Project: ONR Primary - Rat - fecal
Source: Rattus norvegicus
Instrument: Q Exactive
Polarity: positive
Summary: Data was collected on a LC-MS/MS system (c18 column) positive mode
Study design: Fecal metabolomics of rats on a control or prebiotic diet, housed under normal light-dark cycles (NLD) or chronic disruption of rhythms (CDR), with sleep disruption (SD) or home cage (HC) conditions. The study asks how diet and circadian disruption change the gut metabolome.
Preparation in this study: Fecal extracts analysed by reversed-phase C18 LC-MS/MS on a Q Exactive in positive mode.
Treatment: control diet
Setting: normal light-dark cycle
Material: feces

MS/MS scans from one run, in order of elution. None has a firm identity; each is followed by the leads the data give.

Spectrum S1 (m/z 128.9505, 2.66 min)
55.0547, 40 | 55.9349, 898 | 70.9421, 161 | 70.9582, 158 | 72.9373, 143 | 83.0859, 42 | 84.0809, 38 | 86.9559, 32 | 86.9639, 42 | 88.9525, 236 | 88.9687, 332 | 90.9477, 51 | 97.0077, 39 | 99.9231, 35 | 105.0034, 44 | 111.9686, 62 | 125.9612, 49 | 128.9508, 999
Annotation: Likely inorganic or metal-containing ion. Confidence 0.80.

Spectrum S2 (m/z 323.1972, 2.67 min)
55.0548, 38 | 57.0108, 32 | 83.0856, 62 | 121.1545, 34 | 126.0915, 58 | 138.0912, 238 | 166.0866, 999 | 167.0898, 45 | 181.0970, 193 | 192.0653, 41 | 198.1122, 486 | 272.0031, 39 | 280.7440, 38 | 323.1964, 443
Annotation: Fragments with one fitting formula: 166.0866 C9H12NO2+, 138.0912 C8H12NO+, 126.0915 C7H12NO+, 83.0856 C6H11+. Tentative formulas, best first: C17H27N2O4+ (78% of fragment height). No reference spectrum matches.

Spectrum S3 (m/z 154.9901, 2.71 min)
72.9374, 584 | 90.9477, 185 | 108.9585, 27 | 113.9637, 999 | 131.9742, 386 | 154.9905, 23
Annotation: Likely inorganic or metal-containing ion. Confidence 0.80.

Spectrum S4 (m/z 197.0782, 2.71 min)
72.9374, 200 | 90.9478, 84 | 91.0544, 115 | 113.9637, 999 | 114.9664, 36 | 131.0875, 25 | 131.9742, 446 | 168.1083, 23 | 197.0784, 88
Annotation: Likely inorganic or metal-containing ion. Confidence 0.80.

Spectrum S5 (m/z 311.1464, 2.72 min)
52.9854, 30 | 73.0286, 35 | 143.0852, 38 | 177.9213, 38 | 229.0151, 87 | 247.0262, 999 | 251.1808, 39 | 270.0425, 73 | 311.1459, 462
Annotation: Best ion formula, uncertain: C14H24NaO6+. This scan alone may not settle the call. Much of the strong signal is not assigned to this ion.

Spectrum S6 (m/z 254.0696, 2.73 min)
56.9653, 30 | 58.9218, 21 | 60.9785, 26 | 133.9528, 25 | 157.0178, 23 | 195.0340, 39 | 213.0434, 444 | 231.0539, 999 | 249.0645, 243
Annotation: Likely metal adduct ion. Confidence 0.73.

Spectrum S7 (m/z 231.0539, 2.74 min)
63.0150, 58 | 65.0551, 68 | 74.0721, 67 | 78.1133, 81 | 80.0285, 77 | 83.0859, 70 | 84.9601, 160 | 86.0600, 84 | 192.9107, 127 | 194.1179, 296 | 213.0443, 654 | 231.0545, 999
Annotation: Reads as calcium adduct ion (CaC8H15O5+). This scan alone may not settle the call. Confidence 0.80.

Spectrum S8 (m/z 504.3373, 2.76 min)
64.9575, 37 | 89.0598, 999 "C4H9O2+" | 119.0570, 41 | 133.0858, 904 "C6H13O3+" | 177.1116, 252 "C8H17O4+" | 459.2823, 59
Annotation: Tentatively CCOCCOCCOCCOCCOCCOCCOCCOCCOCCOCCO (C22H46O11, [M+NH4]+). Confidence 0.63.
Candidates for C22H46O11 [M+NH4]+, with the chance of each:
  CCOCCOCCOCCOCCOCCOCCOCCOCCOCCOCCO, p=0.63
  OCCOCCOCCOCCOCCCCOCCOCCOCCOCCOCCO, p=0.03
  other, p=0.34
